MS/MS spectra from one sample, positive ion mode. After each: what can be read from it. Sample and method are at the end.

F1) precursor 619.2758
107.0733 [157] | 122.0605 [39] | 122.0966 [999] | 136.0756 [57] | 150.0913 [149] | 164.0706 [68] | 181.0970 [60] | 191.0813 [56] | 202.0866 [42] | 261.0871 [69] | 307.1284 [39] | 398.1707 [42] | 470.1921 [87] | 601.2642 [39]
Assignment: C33H39N4O8+; most likely C33H38N4O8 as [M+H]+. No structure assigned. Estimated probability 0.75. Collision energy 27.5.
Peaks:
  107.0733 C7H9N+•
  122.0966 C8H12N+
  136.0756 C8H10NO+
  150.0913 C9H12NO+
  164.0706 C9H10NO2+
  181.0970 C9H13N2O2+
  191.0813 C10H11N2O2+
  202.0866 C12H12NO2+
  261.0871 C13H13N2O4+
  398.1707 C21H24N3O5+
  470.1921 C24H28N3O7+

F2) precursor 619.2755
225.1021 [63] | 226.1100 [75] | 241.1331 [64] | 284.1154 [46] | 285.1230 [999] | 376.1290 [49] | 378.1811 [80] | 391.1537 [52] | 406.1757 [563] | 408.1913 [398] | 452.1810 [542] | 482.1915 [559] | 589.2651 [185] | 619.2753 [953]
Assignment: C33H39N4O8+; most likely C33H38N4O8 as [M+H]+. No structure assigned. Estimated probability 0.73. Collision energy 27.5.
Peaks:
  225.1021 C14H13N2O+
  241.1331 C15H17N2O+
  285.1230 C16H17N2O3+
  376.1290 C21H18N3O4+
  378.1811 C22H24N3O3+
  391.1537 C24H23O5+
  406.1757 C23H24N3O4+
  408.1913 C23H26N3O4+
  452.1810 C24H26N3O6+
  482.1915 C25H28N3O7+
  589.2651 C32H37N4O7+ loss of CH2O
  619.2753 C33H39N4O8+ precursor

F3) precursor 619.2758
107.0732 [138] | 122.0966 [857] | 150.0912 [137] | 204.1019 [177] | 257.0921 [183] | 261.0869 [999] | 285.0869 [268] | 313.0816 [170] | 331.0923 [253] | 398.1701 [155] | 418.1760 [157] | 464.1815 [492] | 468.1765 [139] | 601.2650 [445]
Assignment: Mass differences fit H2O to 601.2650. By mass alone: 150.0912 C9H12NO+, 122.0966 C8H12N+. Tentative formulas, best first: C33H39N4O8+ (score 0.35, explains 100%). Collision energy 27.5.

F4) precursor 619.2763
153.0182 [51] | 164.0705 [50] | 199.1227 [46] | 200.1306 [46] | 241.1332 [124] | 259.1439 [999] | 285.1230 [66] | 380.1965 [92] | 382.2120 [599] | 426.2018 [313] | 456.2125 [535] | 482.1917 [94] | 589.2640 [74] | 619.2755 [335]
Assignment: Best ion formula, uncertain: C33H39N4O8+. Estimated probability 0.51. Collision energy 27.5.
Peaks:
  153.0182 C7H5O4+
  164.0705 C9H10NO2+
  199.1227 C13H15N2+
  241.1332 C15H17N2O+
  259.1439 C15H19N2O2+
  285.1230 C16H17N2O3+
  380.1965 C22H26N3O3+
  382.2120 C22H28N3O3+
  426.2018 C23H28N3O5+
  456.2125 C24H30N3O6+
  482.1917 C25H28N3O7+
  619.2755 C33H39N4O8+ precursor

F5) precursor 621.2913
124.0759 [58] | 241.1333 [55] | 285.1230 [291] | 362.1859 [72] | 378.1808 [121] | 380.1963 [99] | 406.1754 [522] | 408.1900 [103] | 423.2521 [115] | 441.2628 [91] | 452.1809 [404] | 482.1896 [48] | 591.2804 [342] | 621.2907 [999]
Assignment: Mass differences fit CH2O to 591.2804. By mass alone: 124.0759 C7H10NO+. Collision energy 27.5.

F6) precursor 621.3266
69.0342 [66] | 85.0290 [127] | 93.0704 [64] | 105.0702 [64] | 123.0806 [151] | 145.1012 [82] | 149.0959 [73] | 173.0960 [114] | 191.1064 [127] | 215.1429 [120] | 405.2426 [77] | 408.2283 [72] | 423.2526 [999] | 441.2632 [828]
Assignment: Best ion formula, uncertain: C33H49O11+. Estimated probability 0.79. Collision energy 27.5.
Peaks:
  69.0342 C4H5O+
  85.0290 C4H5O2+
  93.0704 C7H9+
  105.0702 C8H9+
  123.0806 C8H11O+
  145.1012 C11H13+
  149.0959 C10H13O+
  173.0960 C12H13O+
  191.1064 C12H15O2+
  215.1429 C15H19O+
  423.2526 C27H35O4+
  441.2632 C27H37O5+

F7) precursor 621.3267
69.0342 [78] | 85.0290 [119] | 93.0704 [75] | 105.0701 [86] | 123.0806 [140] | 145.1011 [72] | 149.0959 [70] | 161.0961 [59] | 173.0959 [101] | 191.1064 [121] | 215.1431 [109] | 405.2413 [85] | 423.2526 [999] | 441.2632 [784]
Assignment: Best ion formula, uncertain: C33H49O11+. Estimated probability 0.79. Collision energy 27.5.
Peaks:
  69.0342 C4H5O+
  85.0290 C4H5O2+
  93.0704 C7H9+
  105.0701 C8H9+
  123.0806 C8H11O+
  145.1011 C11H13+
  149.0959 C10H13O+
  161.0961 C11H13O+
  173.0959 C12H13O+
  191.1064 C12H15O2+
  215.1431 C15H19O+
  423.2526 C27H35O4+
  441.2632 C27H37O5+

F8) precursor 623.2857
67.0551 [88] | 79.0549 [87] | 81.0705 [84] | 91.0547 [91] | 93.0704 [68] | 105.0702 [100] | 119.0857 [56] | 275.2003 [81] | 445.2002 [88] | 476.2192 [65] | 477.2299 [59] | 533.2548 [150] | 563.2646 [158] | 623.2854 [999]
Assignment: Best ion formula, uncertain: C36H39N4O6+. Estimated probability 0.63. Collision energy 27.5.
Peaks:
  67.0551 C5H7+
  79.0549 C6H7+
  81.0705 C6H9+
  91.0547 C7H7+
  93.0704 C7H9+
  105.0702 C8H9+
  119.0857 C9H11+
  275.2003 C18H27O2+
  476.2192 C27H30N3O5+
  477.2299 C30H29N4O2+
  533.2548 C33H33N4O3+ loss of C3H6O3
  563.2646 C34H35N4O4+ loss of C2H4O2
  623.2854 C36H39N4O6+ precursor

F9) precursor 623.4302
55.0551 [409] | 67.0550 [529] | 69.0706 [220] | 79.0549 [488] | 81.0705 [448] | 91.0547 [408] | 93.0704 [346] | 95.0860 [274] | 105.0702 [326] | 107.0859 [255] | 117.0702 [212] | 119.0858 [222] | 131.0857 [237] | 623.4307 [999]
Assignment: By mass alone: 131.0857 C10H11+, 119.0858 C9H11+, 117.0702 C9H9+, 107.0859 C8H11+, 105.0702 C8H9+, 95.0860 C7H11+, 93.0704 C7H9+, 91.0547 C7H7+, 81.0705 C6H9+, 79.0549 C6H7+, 69.0706 C5H9+. Often a marker: 91.0547 (benzyl or tropylium); isomers are possible. Collision energy 27.5.

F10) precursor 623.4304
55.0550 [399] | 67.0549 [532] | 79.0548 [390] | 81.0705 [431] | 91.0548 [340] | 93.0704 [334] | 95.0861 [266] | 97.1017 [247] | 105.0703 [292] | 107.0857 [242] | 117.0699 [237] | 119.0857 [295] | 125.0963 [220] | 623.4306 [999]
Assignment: By mass alone: 125.0963 C8H13O+, 119.0857 C9H11+, 117.0699 C9H9+, 107.0857 C8H11+, 105.0703 C8H9+, 97.1017 C7H13+, 95.0861 C7H11+, 93.0704 C7H9+, 91.0548 C7H7+, 81.0705 C6H9+, 79.0548 C6H7+, 67.0549 C5H7+. Often a marker: 91.0548 (benzyl or tropylium); isomers are possible. Collision energy 27.5.

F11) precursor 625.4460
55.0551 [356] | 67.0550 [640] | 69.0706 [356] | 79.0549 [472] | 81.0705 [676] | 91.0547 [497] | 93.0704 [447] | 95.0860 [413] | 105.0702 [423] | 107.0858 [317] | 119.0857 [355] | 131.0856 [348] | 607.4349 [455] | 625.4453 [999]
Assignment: Best ion formula, uncertain: C39H61O6+. Estimated probability 0.81. Collision energy 27.5.
Peaks:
  55.0551 C4H7+
  67.0550 C5H7+
  69.0706 C5H9+
  79.0549 C6H7+
  81.0705 C6H9+
  91.0547 C7H7+
  93.0704 C7H9+
  95.0860 C7H11+
  105.0702 C8H9+
  107.0858 C8H11+
  119.0857 C9H11+
  131.0856 C10H11+
  607.4349 C39H59O5+ loss of H2O
  625.4453 C39H61O6+ precursor

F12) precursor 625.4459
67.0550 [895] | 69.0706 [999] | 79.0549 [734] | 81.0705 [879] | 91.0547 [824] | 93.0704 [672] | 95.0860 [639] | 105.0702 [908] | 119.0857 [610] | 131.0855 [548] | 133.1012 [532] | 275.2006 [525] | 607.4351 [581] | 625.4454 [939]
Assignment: Best ion formula, uncertain: C39H61O6+. Estimated probability 0.81. Collision energy 27.5.
Peaks:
  67.0550 C5H7+
  69.0706 C5H9+
  79.0549 C6H7+
  81.0705 C6H9+
  91.0547 C7H7+
  93.0704 C7H9+
  95.0860 C7H11+
  105.0702 C8H9+
  119.0857 C9H11+
  131.0855 C10H11+
  133.1012 C10H13+
  275.2006 C18H27O2+
  607.4351 C39H59O5+ loss of H2O
  625.4454 C39H61O6+ precursor

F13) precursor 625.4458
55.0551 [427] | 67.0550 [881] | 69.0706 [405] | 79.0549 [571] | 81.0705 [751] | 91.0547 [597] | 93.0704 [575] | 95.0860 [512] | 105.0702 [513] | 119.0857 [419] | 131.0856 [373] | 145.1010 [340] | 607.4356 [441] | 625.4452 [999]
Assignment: Best ion formula, uncertain: C39H61O6+. Estimated probability 0.81. Collision energy 27.5.
Peaks:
  55.0551 C4H7+
  67.0550 C5H7+
  69.0706 C5H9+
  79.0549 C6H7+
  81.0705 C6H9+
  91.0547 C7H7+
  93.0704 C7H9+
  95.0860 C7H11+
  105.0702 C8H9+
  119.0857 C9H11+
  131.0856 C10H11+
  145.1010 C11H13+
  607.4356 C39H59O5+ loss of H2O
  625.4452 C39H61O6+ precursor

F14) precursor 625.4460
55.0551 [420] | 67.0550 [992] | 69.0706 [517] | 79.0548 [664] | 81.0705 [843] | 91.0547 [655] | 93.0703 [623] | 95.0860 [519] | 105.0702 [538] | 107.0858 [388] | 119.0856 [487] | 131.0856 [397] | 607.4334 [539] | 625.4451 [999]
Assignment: Best ion formula, uncertain: C39H61O6+. Estimated probability 0.81. Collision energy 27.5.
Peaks:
  55.0551 C4H7+
  67.0550 C5H7+
  69.0706 C5H9+
  79.0548 C6H7+
  81.0705 C6H9+
  91.0547 C7H7+
  93.0703 C7H9+
  95.0860 C7H11+
  105.0702 C8H9+
  107.0858 C8H11+
  119.0856 C9H11+
  131.0856 C10H11+
  625.4451 C39H61O6+ precursor

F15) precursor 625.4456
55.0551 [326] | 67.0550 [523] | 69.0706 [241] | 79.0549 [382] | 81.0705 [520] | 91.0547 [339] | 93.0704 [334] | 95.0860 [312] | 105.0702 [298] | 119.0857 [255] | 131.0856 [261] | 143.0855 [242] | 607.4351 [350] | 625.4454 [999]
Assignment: Best ion formula, uncertain: C39H61O6+. Estimated probability 0.81. Collision energy 27.5.
Peaks:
  55.0551 C4H7+
  67.0550 C5H7+
  69.0706 C5H9+
  79.0549 C6H7+
  81.0705 C6H9+
  91.0547 C7H7+
  93.0704 C7H9+
  95.0860 C7H11+
  105.0702 C8H9+
  119.0857 C9H11+
  131.0856 C10H11+
  143.0855 C11H11+
  607.4351 C39H59O5+ loss of H2O
  625.4454 C39H61O6+ precursor

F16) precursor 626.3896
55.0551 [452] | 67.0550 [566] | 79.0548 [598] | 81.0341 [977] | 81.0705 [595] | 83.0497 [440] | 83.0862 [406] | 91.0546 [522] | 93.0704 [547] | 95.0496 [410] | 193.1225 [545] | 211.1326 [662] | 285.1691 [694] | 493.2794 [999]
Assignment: C33H56NO10+; most likely C33H52O10 as [M+NH4]+. No structure assigned. Estimated probability 0.80. Collision energy 27.5.
Peaks:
  55.0551 C4H7+
  67.0550 C5H7+
  79.0548 C6H7+
  81.0341 C5H5O+
  81.0705 C6H9+
  83.0497 C5H7O+
  83.0862 C6H11+
  91.0546 C7H7+
  93.0704 C7H9+
  95.0496 C6H7O+
  193.1225 C12H17O2+
  211.1326 C12H19O3+
  285.1691 C15H25O5+
  493.2794 C27H41O8+

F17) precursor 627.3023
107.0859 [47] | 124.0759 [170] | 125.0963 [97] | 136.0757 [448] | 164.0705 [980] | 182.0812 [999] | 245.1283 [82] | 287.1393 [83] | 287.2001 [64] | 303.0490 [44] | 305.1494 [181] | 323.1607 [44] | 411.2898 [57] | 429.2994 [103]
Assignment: By mass alone: 136.0757 C8H10NO+, 125.0963 C8H13O+, 124.0759 C7H10NO+. Often a marker: 136.0757 (tyrosine immonium); isomers are possible. Collision energy 27.5.

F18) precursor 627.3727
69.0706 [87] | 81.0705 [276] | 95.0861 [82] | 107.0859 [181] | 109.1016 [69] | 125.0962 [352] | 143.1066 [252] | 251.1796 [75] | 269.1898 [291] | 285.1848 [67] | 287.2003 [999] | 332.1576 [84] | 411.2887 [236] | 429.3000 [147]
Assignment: C33H55O11+; most likely C33H54O11 as [M+H]+. No structure assigned. Likely class: Steroids and steroid derivatives. Estimated probability 0.84. Collision energy 27.5.
Peaks:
  69.0706 C5H9+
  81.0705 C6H9+
  95.0861 C7H11+
  107.0859 C8H11+
  109.1016 C8H13+
  125.0962 C8H13O+
  143.1066 C8H15O2+
  251.1796 C19H23+
  269.1898 C19H25O+
  285.1848 C19H25O2+
  287.2003 C19H27O2+
  429.3000 C27H41O4+

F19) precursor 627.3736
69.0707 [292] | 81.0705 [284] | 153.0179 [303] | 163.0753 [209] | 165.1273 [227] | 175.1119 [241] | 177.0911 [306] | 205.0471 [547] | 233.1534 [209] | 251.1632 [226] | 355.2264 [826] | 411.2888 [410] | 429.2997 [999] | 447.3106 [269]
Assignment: C33H55O11+; most likely C33H54O11 as [M+H]+. No structure assigned. Estimated probability 0.73. Collision energy 27.5.
Peaks:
  69.0707 C5H9+
  81.0705 C6H9+
  153.0179 C7H5O4+
  163.0753 C10H11O2+
  165.1273 C11H17O+
  175.1119 C12H15O+
  177.0911 C11H13O2+
  233.1534 C15H21O2+
  429.2997 C27H41O4+
  447.3106 C27H43O5+

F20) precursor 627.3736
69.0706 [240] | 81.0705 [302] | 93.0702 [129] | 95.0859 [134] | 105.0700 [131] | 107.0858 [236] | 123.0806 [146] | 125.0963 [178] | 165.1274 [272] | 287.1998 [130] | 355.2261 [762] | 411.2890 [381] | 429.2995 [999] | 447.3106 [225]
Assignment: C33H55O11+; most likely C33H54O11 as [M+H]+. No structure assigned. Likely class: Steroids and steroid derivatives. Estimated probability 0.76. Collision energy 27.5.
Peaks:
  69.0706 C5H9+
  81.0705 C6H9+
  93.0702 C7H9+
  95.0859 C7H11+
  105.0700 C8H9+
  107.0858 C8H11+
  123.0806 C8H11O+
  125.0963 C8H13O+
  165.1274 C11H17O+
  287.1998 C19H27O2+
  429.2995 C27H41O4+
  447.3106 C27H43O5+

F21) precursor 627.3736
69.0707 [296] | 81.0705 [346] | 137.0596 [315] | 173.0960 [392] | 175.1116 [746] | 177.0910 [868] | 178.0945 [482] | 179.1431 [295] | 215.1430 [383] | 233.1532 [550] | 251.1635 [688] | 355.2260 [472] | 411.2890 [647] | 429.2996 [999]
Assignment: C33H55O11+; most likely C33H54O11 as [M+H]+. No structure assigned. Likely class: Steroids and steroid derivatives. Estimated probability 0.80. Collision energy 27.5.
Peaks:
  69.0707 C5H9+
  81.0705 C6H9+
  137.0596 C8H9O2+
  173.0960 C12H13O+
  175.1116 C12H15O+
  177.0910 C11H13O2+
  179.1431 C12H19O+
  215.1430 C15H19O+
  233.1532 C15H21O2+
  251.1635 C15H23O3+
  429.2996 C27H41O4+
Ranked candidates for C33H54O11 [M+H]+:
  0.38 ecdysone 25-O-glucopyranoside, CC(C(O)CCC(C)(C)OC1OC(CO)C(O)C(O)C1O)C1CCC2(O)C3=CC(=O)C4CC(O)C(O)CC4(C)C3CCC12C
  0.05 CC(C(O)CCC(C)(C)O)C1CCC2(O)C3=CC(=O)C4(O)CC(OC5OC(CO)C(O)C(O)C5O)CCC4(C)C3CCC12C
  0.04 CC(C(CCC(C)(C)O)OC1OC(CO)C(O)C(O)C1O)C1CCC2(O)C3=CC(=O)C4CC(O)C(O)CC4(C)C3CCC12C
  0.53 none of these

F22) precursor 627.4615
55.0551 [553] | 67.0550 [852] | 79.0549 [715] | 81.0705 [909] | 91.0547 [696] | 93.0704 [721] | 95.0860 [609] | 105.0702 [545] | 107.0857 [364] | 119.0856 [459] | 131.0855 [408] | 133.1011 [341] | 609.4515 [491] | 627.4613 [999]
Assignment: Best ion formula, uncertain: C39H63O6+. Collision energy 27.5.
Peaks:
  55.0551 C4H7+
  67.0550 C5H7+
  79.0549 C6H7+
  81.0705 C6H9+
  91.0547 C7H7+
  93.0704 C7H9+
  95.0860 C7H11+
  105.0702 C8H9+
  107.0857 C8H11+
  119.0856 C9H11+
  131.0855 C10H11+
  133.1011 C10H13+
  609.4515 C39H61O5+ loss of H2O
  627.4613 C39H63O6+ precursor

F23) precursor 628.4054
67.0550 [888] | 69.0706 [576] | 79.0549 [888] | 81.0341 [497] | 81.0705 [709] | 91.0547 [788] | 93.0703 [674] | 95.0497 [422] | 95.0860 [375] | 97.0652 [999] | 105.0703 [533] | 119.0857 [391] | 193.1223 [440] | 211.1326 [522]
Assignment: By mass alone: 119.0857 C9H11+, 105.0703 C8H9+, 97.0652 C6H9O+, 95.0860 C7H11+, 95.0497 C6H7O+, 93.0703 C7H9+, 91.0547 C7H7+, 81.0705 C6H9+, 81.0341 C5H5O+, 79.0549 C6H7+, 69.0706 C5H9+. Often a marker: 91.0547 (benzyl or tropylium); isomers are possible. Collision energy 27.5.

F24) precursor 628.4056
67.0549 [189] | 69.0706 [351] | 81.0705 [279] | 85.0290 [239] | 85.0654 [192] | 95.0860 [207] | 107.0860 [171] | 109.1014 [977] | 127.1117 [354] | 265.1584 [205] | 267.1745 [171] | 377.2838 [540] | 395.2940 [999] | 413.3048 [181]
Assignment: Best ion formula, uncertain: C33H58NO10+. Likely class: Steroids and steroid derivatives. Estimated probability 0.58. Collision energy 27.5.
Peaks:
  67.0549 C5H7+
  69.0706 C5H9+
  81.0705 C6H9+
  85.0290 C4H5O2+
  85.0654 C5H9O+
  95.0860 C7H11+
  107.0860 C8H11+
  109.1014 C8H13+
  127.1117 C8H15O+
  265.1584 C19H21O+
  267.1745 C19H23O+
Ranked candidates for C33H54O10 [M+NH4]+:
  0.15 CC(C(O)CCC(C)(C)OC1OC(CO)C(O)C(O)C1O)C1CCC2(O)C3=CC(=O)C4CC(O)CCC4(C)C3CCC12C
  0.12 CC(C(CCC(C)(C)O)OC1OC(CO)C(O)C(O)C1O)C1CCC2(O)C3=CC(=O)C4CC(O)CCC4(C)C3CCC12C
  0.04 CC(C)(CCCC(C)(O)C1CCC2C3=CC(=O)C4CC(O)C(O)CC4(C)C3CCC21C)OC1OC(CO)C(O)C(O)C1O
  0.04 CC(C)(CCCC(C)(O)C1CCC2(O)C3=CC(=O)C4CC(O)CCC4(C)C3CCC12C)OC1OC(CO)C(O)C(O)C1O
  0.65 none of these

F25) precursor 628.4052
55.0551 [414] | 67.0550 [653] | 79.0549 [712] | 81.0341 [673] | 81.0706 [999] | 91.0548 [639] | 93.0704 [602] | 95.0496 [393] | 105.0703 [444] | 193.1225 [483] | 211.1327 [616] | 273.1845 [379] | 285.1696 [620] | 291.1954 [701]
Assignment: C33H58NO10+; most likely C33H54O10 as [M+NH4]+. No structure assigned. Estimated probability 0.85. Collision energy 27.5.
Peaks:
  55.0551 C4H7+
  67.0550 C5H7+
  79.0549 C6H7+
  81.0341 C5H5O+
  81.0706 C6H9+
  91.0548 C7H7+
  93.0704 C7H9+
  95.0496 C6H7O+
  105.0703 C8H9+
  193.1225 C12H17O2+
  211.1327 C12H19O3+
  273.1845 C18H25O2+
  285.1696 C15H25O5+
  291.1954 C18H27O3+

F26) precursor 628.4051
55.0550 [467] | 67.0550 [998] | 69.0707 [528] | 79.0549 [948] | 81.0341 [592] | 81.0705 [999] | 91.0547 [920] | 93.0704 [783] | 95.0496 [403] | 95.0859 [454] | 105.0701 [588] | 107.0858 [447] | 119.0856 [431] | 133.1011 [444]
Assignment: By mass alone: 133.1011 C10H13+, 119.0856 C9H11+, 107.0858 C8H11+, 105.0701 C8H9+, 95.0859 C7H11+, 95.0496 C6H7O+, 93.0704 C7H9+, 91.0547 C7H7+, 81.0705 C6H9+, 81.0341 C5H5O+, 79.0549 C6H7+. Often a marker: 91.0547 (benzyl or tropylium); isomers are possible. Collision energy 27.5.

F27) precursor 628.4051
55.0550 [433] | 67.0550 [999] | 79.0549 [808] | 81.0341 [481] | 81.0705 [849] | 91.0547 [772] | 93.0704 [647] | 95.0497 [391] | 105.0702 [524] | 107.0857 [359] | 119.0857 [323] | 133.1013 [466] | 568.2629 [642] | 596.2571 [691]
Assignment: By mass alone: 133.1013 C10H13+, 119.0857 C9H11+, 107.0857 C8H11+, 105.0702 C8H9+, 95.0497 C6H7O+, 93.0704 C7H9+, 91.0547 C7H7+, 81.0705 C6H9+, 81.0341 C5H5O+, 79.0549 C6H7+. Often a marker: 91.0547 (benzyl or tropylium); isomers are possible. Collision energy 27.5.

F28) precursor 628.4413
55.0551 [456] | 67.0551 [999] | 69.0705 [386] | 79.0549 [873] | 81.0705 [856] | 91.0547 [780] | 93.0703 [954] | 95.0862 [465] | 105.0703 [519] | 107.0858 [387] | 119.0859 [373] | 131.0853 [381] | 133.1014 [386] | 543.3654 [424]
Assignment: By mass alone: 133.1014 C10H13+, 131.0853 C10H11+, 119.0859 C9H11+, 107.0858 C8H11+, 105.0703 C8H9+, 95.0862 C7H11+, 93.0703 C7H9+, 91.0547 C7H7+, 81.0705 C6H9+, 79.0549 C6H7+, 69.0705 C5H9+. Often a marker: 91.0547 (benzyl or tropylium); isomers are possible. Collision energy 27.5.

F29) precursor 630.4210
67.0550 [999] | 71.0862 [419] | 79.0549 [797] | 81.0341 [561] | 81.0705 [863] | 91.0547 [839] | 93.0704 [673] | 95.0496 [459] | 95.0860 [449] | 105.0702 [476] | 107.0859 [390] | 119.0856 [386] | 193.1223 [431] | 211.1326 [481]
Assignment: Best ion formula, uncertain: C33H60NO10+. Estimated probability 0.63. Collision energy 27.5.
Peaks:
  67.0550 C5H7+
  71.0862 C5H11+
  79.0549 C6H7+
  81.0341 C5H5O+
  81.0705 C6H9+
  91.0547 C7H7+
  93.0704 C7H9+
  95.0496 C6H7O+
  95.0860 C7H11+
  105.0702 C8H9+
  107.0859 C8H11+
  119.0856 C9H11+
  193.1223 C12H17O2+
  211.1326 C12H19O3+

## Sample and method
Species named by the depositors: Stachyurus yunnanensis
Acquired on: Q Exactive
Project: Reference metabolome of Stachyurus yunnanensis, several tissues, redundant spectra removed
